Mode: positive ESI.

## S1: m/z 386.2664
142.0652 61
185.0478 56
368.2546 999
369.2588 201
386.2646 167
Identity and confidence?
Ion formula probably C24H36NO3+. Retention time: 7.8 min.

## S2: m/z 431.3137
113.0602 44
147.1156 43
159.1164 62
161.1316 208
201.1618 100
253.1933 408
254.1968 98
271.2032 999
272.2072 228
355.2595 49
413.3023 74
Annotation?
Ion formula probably C27H43O4+. A better scan would help confirm this. Retention time: 7.5 min.

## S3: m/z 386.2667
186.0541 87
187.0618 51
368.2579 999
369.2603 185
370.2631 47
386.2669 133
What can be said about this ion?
Ion formula probably C24H36NO3+. Retention time: 7.8 min.
Peak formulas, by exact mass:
- 386.2669 C24H36NO3+ (precursor)
- 368.2579 C24H34NO2+ (loss of H2O)
- 186.0541 C11H8NO2+

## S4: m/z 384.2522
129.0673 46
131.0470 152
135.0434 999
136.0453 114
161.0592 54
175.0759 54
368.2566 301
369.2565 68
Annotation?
Ion formula C24H34NO3+; adduct and structure open. A better scan would help confirm this. Retention time: 7.9 min.
Peak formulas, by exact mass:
- 161.0592 C10H9O2+
- 135.0434 C8H7O2+

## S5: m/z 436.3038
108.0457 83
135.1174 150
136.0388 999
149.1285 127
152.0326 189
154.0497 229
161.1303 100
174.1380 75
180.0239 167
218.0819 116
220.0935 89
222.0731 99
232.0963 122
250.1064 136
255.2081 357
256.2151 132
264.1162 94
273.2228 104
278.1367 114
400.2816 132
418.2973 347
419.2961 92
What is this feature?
Ion formula C25H42NO5+; adduct and structure open. A better scan would help confirm this. Retention time: 7.4 min.

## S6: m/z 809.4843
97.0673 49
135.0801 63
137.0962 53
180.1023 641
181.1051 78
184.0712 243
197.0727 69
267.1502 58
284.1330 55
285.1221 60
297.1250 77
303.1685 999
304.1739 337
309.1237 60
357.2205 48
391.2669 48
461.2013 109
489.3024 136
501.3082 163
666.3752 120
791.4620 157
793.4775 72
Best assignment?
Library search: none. No formula scored well. By mass alone: 137.0962 C9H13O+, 135.0801 C9H11O+. Retention time: 7.9 min.

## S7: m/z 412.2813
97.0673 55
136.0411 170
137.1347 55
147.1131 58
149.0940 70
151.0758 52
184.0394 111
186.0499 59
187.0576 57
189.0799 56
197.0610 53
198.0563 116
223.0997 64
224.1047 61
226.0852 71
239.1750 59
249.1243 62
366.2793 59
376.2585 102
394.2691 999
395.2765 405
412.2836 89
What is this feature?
Ion formula probably C26H38NO3+. Retention time: 7.9 min.

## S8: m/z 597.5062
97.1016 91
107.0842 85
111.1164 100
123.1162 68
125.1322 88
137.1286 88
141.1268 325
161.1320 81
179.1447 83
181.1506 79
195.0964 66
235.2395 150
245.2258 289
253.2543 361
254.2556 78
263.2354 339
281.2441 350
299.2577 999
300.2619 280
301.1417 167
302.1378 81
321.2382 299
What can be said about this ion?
The ion at 299.2577 would be the monomer if this is a proton-bound dimer. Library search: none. No formula scored well. By mass alone: 161.1320 C12H17+, 141.1268 C9H17O+, 125.1322 C9H17+, 123.1162 C9H15+, 111.1164 C8H15+. Retention time: 7.8 min.

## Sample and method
Organisms in the study include: Homo sapiens, Bacteria
MS platform: Orbitrap Fusion
Preparation in this study: Fecal samples; TMT MS3 quantitative proteomics on Orbitrap Fusion; metabolomics by LC-MS/MS on Bruker Maxis qTOF.
Title: UC Severity Multiomics MSV000082094
MassIVE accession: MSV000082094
